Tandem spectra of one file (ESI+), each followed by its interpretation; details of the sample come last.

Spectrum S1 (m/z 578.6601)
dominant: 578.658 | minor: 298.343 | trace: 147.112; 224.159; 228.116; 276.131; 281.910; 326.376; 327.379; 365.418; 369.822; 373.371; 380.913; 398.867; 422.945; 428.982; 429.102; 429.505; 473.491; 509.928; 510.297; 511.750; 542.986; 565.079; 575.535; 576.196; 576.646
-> Best ion formula, uncertain: C40H84N+. It comes off at 8.7 min.

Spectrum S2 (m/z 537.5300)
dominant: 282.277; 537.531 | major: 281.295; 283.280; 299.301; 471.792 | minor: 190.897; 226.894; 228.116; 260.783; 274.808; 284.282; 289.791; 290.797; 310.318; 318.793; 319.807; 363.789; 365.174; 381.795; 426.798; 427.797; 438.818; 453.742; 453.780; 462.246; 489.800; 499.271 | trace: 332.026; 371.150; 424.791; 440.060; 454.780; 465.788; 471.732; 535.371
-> Best ion formula, uncertain: C34H69N2O2+. This scan alone may not settle the call. Confidence 0.68. It comes off at 9.0 min.
Possible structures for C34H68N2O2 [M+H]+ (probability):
  N-[2-(hexadecanoylamino)ethyl]hexadecanamide, CCCCCCCCCCCCCCCC(=O)NCCNC(=O)CCCCCCCCCCCCCCC (0.24)
  other (0.76)
Assigned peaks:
  537.531 C34H69N2O2+ precursor
  282.277 C18H36NO+
  281.295 C18H37N2+

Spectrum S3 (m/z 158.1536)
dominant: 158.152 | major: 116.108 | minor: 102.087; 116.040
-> Likely formula C9H19NO ([M+H]+, ion C9H20NO+). It comes off at 9.2 min.

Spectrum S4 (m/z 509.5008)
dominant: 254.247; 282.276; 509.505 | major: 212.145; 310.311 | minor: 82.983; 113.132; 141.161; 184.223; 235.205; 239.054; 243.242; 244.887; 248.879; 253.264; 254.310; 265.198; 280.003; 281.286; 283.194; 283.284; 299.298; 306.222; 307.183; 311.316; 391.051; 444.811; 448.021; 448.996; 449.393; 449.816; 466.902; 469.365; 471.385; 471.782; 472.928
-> Low-mass fragments fit 113.132 C8H17+. Formula candidates: C32H65N2O2+, score 0.17. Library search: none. It comes off at 9.7 min.

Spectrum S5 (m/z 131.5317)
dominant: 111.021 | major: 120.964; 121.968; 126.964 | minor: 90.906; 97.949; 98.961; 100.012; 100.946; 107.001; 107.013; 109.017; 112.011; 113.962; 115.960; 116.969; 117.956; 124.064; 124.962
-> Likely inorganic or metal-containing ion. This scan alone may not settle the call. Confidence 0.68. It comes off at 10.0 min.

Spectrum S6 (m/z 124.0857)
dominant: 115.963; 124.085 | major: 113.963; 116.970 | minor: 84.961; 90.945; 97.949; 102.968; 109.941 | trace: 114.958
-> Likely inorganic or metal-containing ion. Confidence 0.80. It comes off at 10.0 min.

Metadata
Acquired on: maXis
Study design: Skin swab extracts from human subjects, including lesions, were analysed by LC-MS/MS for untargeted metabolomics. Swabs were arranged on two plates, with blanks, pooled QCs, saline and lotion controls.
This injection: run type: blank
Study: skin swabs
MassIVE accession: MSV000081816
